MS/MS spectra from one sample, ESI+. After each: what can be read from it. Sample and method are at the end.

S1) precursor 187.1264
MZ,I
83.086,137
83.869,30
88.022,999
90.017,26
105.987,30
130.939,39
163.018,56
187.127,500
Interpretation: Small ions: 83.086 C6H11+. Retention time: 36.4 min.

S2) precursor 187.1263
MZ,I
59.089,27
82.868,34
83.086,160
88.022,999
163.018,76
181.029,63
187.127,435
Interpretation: Small ions: 83.086 C6H11+. Retention time: 36.5 min.

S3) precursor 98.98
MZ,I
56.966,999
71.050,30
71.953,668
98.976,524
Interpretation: Reads as inorganic or metal-containing ion. Estimated probability 0.80. Retention time: 36.7 min.

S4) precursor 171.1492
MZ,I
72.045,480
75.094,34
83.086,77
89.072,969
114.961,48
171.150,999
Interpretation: Small ions: 89.072 C3H9N2O+, 83.086 C6H11+, 72.045 C3H6NO+. Retention time: 37.1 min.

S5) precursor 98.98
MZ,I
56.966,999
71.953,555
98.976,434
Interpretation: Reads as inorganic or metal-containing ion. Estimated probability 0.80. Retention time: 36.9 min.

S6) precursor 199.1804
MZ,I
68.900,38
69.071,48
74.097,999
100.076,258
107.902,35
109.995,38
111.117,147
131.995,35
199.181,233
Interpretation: Small ions: 111.117 C8H15+, 100.076 C5H10NO+, 74.097 C4H12N+. Retention time: 36.6 min.

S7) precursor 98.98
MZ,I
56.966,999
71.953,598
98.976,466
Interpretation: Reads as inorganic or metal-containing ion. This scan alone may not settle the call. Estimated probability 0.61. Retention time: 36.4 min.

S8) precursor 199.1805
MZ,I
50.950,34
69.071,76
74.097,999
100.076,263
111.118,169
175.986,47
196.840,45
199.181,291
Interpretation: Small ions: 111.118 C8H15+, 100.076 C5H10NO+, 74.097 C4H12N+, 69.071 C5H9+. Retention time: 36.8 min.

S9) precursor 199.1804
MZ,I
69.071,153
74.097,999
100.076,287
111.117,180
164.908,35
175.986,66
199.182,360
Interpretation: Small ions: 111.117 C8H15+, 74.097 C4H12N+, 69.071 C5H9+. Retention time: 36.2 min.

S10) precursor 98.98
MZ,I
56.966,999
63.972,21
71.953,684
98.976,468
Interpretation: Reads as inorganic or metal-containing ion. This scan alone may not settle the call. Estimated probability 0.64. Retention time: 36.2 min.

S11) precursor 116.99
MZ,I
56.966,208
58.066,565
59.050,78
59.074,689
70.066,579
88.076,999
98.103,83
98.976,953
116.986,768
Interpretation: Not annotated. Retention time: 36.9 min.

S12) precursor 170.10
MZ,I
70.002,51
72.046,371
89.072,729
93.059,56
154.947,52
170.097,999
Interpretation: No confident match or formula. Retention time: 36.7 min.

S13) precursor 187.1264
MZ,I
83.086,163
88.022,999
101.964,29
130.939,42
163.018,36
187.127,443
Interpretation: Small ions: 83.086 C6H11+. Retention time: 37.3 min.

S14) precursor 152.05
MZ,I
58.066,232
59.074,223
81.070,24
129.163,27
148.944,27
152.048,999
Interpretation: Small ions: 58.066 C3H8N+. Retention time: 37.0 min.

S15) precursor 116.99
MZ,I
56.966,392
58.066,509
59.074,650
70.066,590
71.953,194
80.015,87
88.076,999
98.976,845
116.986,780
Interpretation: Unknown. Retention time: 37.0 min.

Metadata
Source: Mesorhizobium_sp
Instrument: Q Exactive
Preparation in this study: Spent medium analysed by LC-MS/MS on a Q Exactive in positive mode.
Sample: material: spent medium; method: Q Exactive, positive mode, LC-MS/MS; strain: URHA0056; treatment: bacterial isolate incubation in plant exudates
Data set: Avena isolates exudates uptake
